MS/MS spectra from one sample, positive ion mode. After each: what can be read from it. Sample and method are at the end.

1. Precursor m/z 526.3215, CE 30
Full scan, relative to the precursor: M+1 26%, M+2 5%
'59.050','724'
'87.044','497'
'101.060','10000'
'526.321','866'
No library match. Ranked ion formulas (unconfirmed): C24H48NO11+ (score 0.89, explains 87%). The first would be C24H44O11 as [M+NH4]+. Under C24H48NO11+: main product ions: 101.060 C5H9O2+, 87.044 C4H7O2+, 59.050 C3H7O+. It comes off at 783 s.

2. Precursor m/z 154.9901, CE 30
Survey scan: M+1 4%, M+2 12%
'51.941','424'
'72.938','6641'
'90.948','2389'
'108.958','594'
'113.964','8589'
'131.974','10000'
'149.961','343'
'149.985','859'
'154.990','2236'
Reads as inorganic or metal-containing ion. It comes off at 784 s.

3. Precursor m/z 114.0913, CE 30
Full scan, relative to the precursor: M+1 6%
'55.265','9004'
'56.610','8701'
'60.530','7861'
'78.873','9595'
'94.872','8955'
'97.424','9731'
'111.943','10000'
Best ion formula, uncertain: C6H12NO+. Possibly formed in the source. Much of the strong signal is not assigned to this ion. It comes off at 784 s.

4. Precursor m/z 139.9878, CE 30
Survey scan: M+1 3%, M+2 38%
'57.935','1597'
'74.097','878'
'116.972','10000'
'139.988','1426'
Reads as inorganic or metal-containing ion. A better scan would help confirm this. It comes off at 785 s.

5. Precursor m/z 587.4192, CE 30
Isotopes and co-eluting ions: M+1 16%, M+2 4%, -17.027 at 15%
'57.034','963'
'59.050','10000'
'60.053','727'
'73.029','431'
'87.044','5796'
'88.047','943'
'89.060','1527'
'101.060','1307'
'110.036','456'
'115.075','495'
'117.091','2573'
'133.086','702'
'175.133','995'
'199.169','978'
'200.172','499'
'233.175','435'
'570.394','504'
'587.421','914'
Likely formula C28H56O11 ([M+NH4]+, ion C28H60NO11+). The selected precursor is its M+1 isotope peak. It comes off at 785 s.

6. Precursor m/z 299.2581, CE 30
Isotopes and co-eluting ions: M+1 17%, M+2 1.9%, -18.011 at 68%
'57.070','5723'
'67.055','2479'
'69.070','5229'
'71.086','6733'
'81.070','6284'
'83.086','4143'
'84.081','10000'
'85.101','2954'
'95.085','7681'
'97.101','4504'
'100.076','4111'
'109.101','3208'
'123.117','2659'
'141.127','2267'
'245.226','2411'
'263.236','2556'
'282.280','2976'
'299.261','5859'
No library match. Formula: undetermined. Precursor loses 2 H2O to 263.236, 3 H2O to 245.226. Low-mass fragments fit 141.127 C9H17O+, 123.117 C9H15+, 109.101 C8H13+, 97.101 C7H13+, 95.085 C7H11+, 85.101 C6H13+, 84.081 C5H10N+, 83.086 C6H11+, 81.070 C6H9+, 71.086 C5H11+, 69.070 C5H9+, 67.055 C5H7+, 57.070 C4H9+. It comes off at 786 s.

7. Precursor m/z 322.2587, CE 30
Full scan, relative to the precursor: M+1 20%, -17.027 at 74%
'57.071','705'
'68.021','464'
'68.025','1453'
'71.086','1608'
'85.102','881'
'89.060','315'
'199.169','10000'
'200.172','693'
Likely formula C16H32O5 ([M+NH4]+, ion C16H36NO5+). Much of the strong signal is not assigned to this ion. It comes off at 787 s.

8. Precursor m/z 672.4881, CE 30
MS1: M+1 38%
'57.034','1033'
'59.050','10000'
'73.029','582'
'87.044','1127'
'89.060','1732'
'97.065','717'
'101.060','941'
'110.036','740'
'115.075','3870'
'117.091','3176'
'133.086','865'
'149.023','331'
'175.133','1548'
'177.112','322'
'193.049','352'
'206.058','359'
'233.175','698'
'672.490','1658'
Likely formula C33H66O12 ([M+NH4]+, ion C33H70NO12+). It comes off at 788 s.
Candidates, with the chance of each: CC(O)COC(C)COC(C)COC(C)COC(C)COC(C)COC(C)COC(C)COC(C)COC(C)COCC1CO1 as [M+NH4]+ (in silico), p=0.11 | CC(O)COC(C)COC(C)COCCN(CCOCC(C)OCC(C)OCC(C)O)CCOC(C)COC(C)COC(C)CO as [M+H]+, p=0.04 | not listed, p=0.85
Peak formulas, by exact mass: 672.490: C33H70NO12+ (precursor) | 233.175: C12H25O4+ | 175.133: C9H19O3+ | 117.091: C6H13O2+ | 115.075: C6H11O2+ | 101.060: C5H9O2+ | 97.065: C6H9O+ | 89.060: C4H9O2+ | 87.044: C4H7O2+ | 73.029: C3H5O2+ | 59.050: C3H7O+ | 57.034: C3H5O+

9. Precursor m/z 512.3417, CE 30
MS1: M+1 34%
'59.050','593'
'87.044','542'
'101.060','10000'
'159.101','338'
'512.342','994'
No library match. Ranked ion formulas (unconfirmed): C24H50NO10+ (score 0.52, explains 93%); C28H50NO5S+ (score 0.10, explains 93%). The first would be C24H46O10 as [M+NH4]+. Under C24H50NO10+: assigned ions: 101.060 C5H9O2+, 87.044 C4H7O2+, 59.050 C3H7O+. It comes off at 789 s.

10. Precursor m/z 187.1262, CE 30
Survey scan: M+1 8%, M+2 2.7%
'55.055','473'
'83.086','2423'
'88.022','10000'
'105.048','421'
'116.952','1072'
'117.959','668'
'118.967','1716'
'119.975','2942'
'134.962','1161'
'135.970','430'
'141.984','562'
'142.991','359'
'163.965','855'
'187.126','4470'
Likely 3-cyclohexyl-1,1-dimethylthiourea, CN(C)C(=S)NC1CCCCC1 (C9H18N2S, [M+H]+). It comes off at 789 s.
Candidates for C9H18N2S [M+H]+, with the chance of each: 3-cyclohexyl-1,1-dimethylthiourea, CN(C)C(=S)NC1CCCCC1, p=0.73 | not listed, p=0.27
Peak formulas, by exact mass: 187.126: C9H19N2S+ (precursor) | 105.048: C3H9N2S+ (loss of C6H10) | 88.022: C3H6NS+ (loss of C6H13N) | 83.086: C6H11+ (piece *C1CCCCC1) | 55.055: C4H7+ (loss of C5H12N2S)

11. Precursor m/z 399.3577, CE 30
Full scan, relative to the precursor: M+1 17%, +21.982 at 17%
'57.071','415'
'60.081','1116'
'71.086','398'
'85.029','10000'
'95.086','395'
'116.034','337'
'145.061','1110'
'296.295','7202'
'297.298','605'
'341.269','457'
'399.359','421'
[M+H]+ of C23H46N2O3; probably pendecamaine, CCCCCCCCCCCCCCCC(=O)NCCC[N+](C)(C)CC(=O)[O-] or a near isomer. Class: Carboxylic acids and derivatives. It comes off at 789 s.
Candidates for C23H46N2O3 [M+H]+, with the chance of each: pendecamaine, CCCCCCCCCCCCCCCC(=O)NCCC[N+](C)(C)CC(=O)[O-], p=0.78 | not listed, p=0.22
Peak formulas, by exact mass: 399.359: C23H47N2O3+ (precursor) | 296.295: C19H38NO+ (loss of C4H9NO2) | 145.061: C5H9N2O3+ | 85.029: C4H5O2+ | 60.081: C3H10N+ | 57.071: C4H9+

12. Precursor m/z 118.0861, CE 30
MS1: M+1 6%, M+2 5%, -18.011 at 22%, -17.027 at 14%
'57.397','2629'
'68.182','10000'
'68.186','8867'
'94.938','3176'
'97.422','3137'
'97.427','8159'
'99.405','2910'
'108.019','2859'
Best ion formula, uncertain: C5H12NO2+. Much of the strong signal is not assigned to this ion. It comes off at 790 s.

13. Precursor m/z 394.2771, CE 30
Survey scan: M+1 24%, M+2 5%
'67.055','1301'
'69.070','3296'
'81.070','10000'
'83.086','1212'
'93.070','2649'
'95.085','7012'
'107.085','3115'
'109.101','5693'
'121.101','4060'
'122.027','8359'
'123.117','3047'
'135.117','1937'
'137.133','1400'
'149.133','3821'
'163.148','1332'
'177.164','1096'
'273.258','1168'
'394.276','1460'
Tentatively S-geranylgeranyl-cysteine, CC(C)=CCCC(C)=CCCC(C)=CCCC(C)=CCSCC(N)C(=O)O (C23H39NO2S, [M+H]+). Class: Prenol lipids. It comes off at 790 s.
Candidates for C23H39NO2S [M+H]+, with the chance of each: S-geranylgeranyl-cysteine, CC(C)=CCCC(C)=CCCC(C)=CCCC(C)=CCSCC(N)C(=O)O, p=0.59 | CC(C)=CCCC(C)=CCC(C=C(C)CCC=C(C)C)SCC(N)C(=O)O, p=0.06 | CC(C)=CCCC(C)=CCCC(C)=CCCC(C)=CCNC(CS)C(=O)O, p=0.05 | CC(C)=CCCC(C)=CCCC(C)=CCCC(C)=CCOC(=O)C(N)CS, p=0.03 | not listed, p=0.27
Peak formulas, by exact mass: 394.276: C23H40NO2S+ (precursor) | 273.258: C20H33+ (loss of C3H7NO2S) | 177.164: C13H21+ | 163.148: C12H19+ | 149.133: C11H17+ | 137.133: C10H17+ | 135.117: C10H15+ | 123.117: C9H15+ | 122.027: C3H8NO2S+ | 121.101: C9H13+ | 109.101: C8H13+ | 107.085: C8H11+ | 95.085: C7H11+ | 93.070: C7H9+ | 83.086: C6H11+ | 81.070: C6H9+ | 69.070: C5H9+ | 67.055: C5H7+

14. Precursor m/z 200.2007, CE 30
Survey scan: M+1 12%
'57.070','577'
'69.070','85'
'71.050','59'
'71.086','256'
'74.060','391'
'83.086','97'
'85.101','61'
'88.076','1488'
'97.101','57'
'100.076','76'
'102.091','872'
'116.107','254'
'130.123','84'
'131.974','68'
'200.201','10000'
[M+H]+ of C12H25NO; probably Dodecanamide, CCCCCCCCCCCC(N)=O or a near isomer. Class: Fatty Acyls. It comes off at 790 s.
Candidates for C12H25NO [M+H]+, with the chance of each: Dodecanamide, CCCCCCCCCCCC(N)=O, p=0.80 | not listed, p=0.20
Peak formulas, by exact mass: 200.201: C12H26NO+ (precursor) | 130.123: C7H16NO+ (loss of C5H10) | 116.107: C6H14NO+ (loss of C6H12) | 102.091: C5H12NO+ (loss of C7H14) | 100.076: C5H10NO+ (loss of C7H16) | 88.076: C4H10NO+ (loss of C8H16) | 85.101: C6H13+ (loss of C6H13NO) | 83.086: C6H11+ (loss of C6H15NO) | 74.060: C3H8NO+ (loss of C9H18) | 71.086: C5H11+ (loss of C7H15NO) | 69.070: C5H9+ (loss of C7H17NO) | 57.070: C4H9+ (loss of C8H17NO)

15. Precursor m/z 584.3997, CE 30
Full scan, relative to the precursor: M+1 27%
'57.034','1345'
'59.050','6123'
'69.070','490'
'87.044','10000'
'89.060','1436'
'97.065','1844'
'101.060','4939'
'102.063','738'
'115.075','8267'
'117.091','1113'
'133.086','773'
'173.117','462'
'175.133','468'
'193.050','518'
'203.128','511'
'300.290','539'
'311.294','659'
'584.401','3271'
Best ion formula, uncertain: C28H58NO11+. The call may need more than this one scan. It comes off at 790 s.
Peak formulas, by exact mass: 584.401: C28H58NO11+ (precursor) | 311.294: C20H39O2+ | 300.290: C18H38NO2+ | 203.128: C10H19O4+ | 193.050: C10H9O4+ | 175.133: C9H19O3+ | 173.117: C9H17O3+ | 117.091: C6H13O2+ | 115.075: C6H11O2+ | 101.060: C5H9O2+ | 97.065: C6H9O+ | 89.060: C4H9O2+ | 87.044: C4H7O2+ | 69.070: C5H9+ | 59.050: C3H7O+ | 57.034: C3H5O+

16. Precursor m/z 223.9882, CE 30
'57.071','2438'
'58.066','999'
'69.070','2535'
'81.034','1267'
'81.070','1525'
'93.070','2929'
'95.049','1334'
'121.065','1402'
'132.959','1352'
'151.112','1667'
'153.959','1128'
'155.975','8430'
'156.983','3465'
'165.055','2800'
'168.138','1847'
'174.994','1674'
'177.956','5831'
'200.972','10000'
Reads as inorganic or metal-containing ion. The spectrum may be mixed. It comes off at 791 s.

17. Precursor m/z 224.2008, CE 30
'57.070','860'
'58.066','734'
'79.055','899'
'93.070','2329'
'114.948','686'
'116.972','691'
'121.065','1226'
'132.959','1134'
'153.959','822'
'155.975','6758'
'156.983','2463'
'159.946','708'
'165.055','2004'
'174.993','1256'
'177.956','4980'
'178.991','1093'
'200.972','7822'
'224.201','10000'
The ion is C14H26NO+. Much of the strong signal is not assigned to this ion. The spectrum may be mixed. It comes off at 791 s.

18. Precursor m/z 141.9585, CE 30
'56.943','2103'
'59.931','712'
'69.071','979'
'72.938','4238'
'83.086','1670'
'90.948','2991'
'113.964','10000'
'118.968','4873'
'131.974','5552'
Reads as inorganic or metal-containing ion. The spectrum may be mixed. It comes off at 792 s.

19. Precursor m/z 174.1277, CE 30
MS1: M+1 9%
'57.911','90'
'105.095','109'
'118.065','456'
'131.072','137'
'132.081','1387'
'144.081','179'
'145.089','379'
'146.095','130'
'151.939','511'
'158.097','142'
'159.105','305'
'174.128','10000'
[M+H]+ of C12H15N; probably 2,2,4-Trimethyl-1,2-dihydroquinoline, CC1=CC(C)(C)Nc2ccccc21 or a near isomer. Class: Quinolines and derivatives. It comes off at 792 s.
Candidates for C12H15N [M+H]+, with the chance of each: 2,2,4-Trimethyl-1,2-dihydroquinoline, CC1=CC(C)(C)Nc2ccccc21, p=0.44 | not listed, p=0.56
Peak formulas, by exact mass: 174.128: C12H16N+ (precursor) | 159.105: C11H13N+• | 158.097: C11H12N+ (loss of CH4) | 145.089: C10H11N+• | 144.081: C10H10N+ (loss of C2H6) | 132.081: C9H10N+ (loss of C3H6) | 118.065: C8H8N+ (loss of C4H8)

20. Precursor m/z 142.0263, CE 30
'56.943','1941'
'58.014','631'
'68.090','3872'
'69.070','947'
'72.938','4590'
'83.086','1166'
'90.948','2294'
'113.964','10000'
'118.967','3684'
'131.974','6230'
Reads as inorganic or metal-containing ion. The spectrum may be mixed. It comes off at 792 s.

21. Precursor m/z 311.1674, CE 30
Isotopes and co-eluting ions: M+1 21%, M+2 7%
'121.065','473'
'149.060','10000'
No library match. Ranked ion formulas (unconfirmed): C17H27O3S+ (score 0.77, explains 90%). The first would be C17H26O3S as [M+H]+. Under C17H27O3S+: main product ions: 149.060 C9H9O2+, 121.065 C8H9O+. It comes off at 793 s.

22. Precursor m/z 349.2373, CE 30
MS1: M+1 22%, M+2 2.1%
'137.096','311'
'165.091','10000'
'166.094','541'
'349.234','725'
Tentatively 7'-Carboxy-alpha-chromanol, Cc1c(C)c2c(c(C)c1O)CCC(C)(CCCC(C)CCC(=O)O)O2 (C21H32O4, [M+H]+). It comes off at 793 s.
Candidates for C21H32O4 [M+H]+, with the chance of each: 7'-Carboxy-alpha-chromanol, Cc1c(C)c2c(c(C)c1O)CCC(C)(CCCC(C)CCC(=O)O)O2, p=0.68 | not listed, p=0.32
Peak formulas, by exact mass: 349.234: C21H33O4+ (precursor) | 165.091: C10H13O2+ (loss of C11H20O2)

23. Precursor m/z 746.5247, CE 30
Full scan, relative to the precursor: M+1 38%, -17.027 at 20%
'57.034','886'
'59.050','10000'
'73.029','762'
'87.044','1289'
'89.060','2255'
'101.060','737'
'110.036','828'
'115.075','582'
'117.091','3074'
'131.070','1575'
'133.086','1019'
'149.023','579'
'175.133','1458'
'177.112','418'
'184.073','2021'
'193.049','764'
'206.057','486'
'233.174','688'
Best ion formula, uncertain: C36H76NO14+. The call may need more than this one scan. It comes off at 793 s.
Candidates for C36H72O14 [M+NH4]+, with the chance of each: CCCCCCCCCCCCOCCOCCOCCOCCOCCOCCOCCOCCOCCOCCOCCOCC(=O)O, p=0.11 | CCCCCCCCOCCOCCOCCOCCOCCOCCOCCOCCOCCOCCOCCOCC(=O)OC(C)(C)C, p=0.10 | not listed, p=0.79
Peak formulas, by exact mass: 233.174: C12H25O4+ | 193.049: C10H9O4+ | 184.073: C9H12O4+• | 177.112: C8H17O4+ | 175.133: C9H19O3+ | 149.023: C8H5O3+ | 131.070: C6H11O3+ | 117.091: C6H13O2+ | 115.075: C6H11O2+ | 101.060: C5H9O2+ | 89.060: C4H9O2+ | 87.044: C4H7O2+ | 73.029: C3H5O2+ | 59.050: C3H7O+ | 57.034: C3H5O+

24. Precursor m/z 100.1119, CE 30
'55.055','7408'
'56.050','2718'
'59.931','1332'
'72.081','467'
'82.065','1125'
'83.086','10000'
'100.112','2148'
Likely formula C6H13N ([M+H]+, ion C6H14N+). The spectrum may be mixed. It comes off at 793 s.
Candidates for C6H13N [M+H]+, with the chance of each: Cyclohexylamine, NC1CCCCC1, p=0.21 | CC1CCCCN1, p=0.05 | not listed, p=0.74
Peak formulas, by exact mass: 100.112: C6H14N+ (precursor) | 83.086: C6H11+ (loss of NH3) | 72.081: C4H10N+ (loss of C2H4) | 56.050: C3H6N+ (loss of C3H8) | 55.055: C4H7+ (loss of C2H7N)

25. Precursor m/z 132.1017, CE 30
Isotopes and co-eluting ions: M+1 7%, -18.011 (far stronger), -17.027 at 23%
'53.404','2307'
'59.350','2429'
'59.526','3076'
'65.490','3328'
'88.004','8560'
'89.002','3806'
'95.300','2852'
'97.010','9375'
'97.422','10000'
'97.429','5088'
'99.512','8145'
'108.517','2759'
The ion is C6H14NO2+. Much of the strong signal is not assigned to this ion. It comes off at 794 s.

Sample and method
Mass spectrometer: Thermo Scientific Q Exactive Plus
Repository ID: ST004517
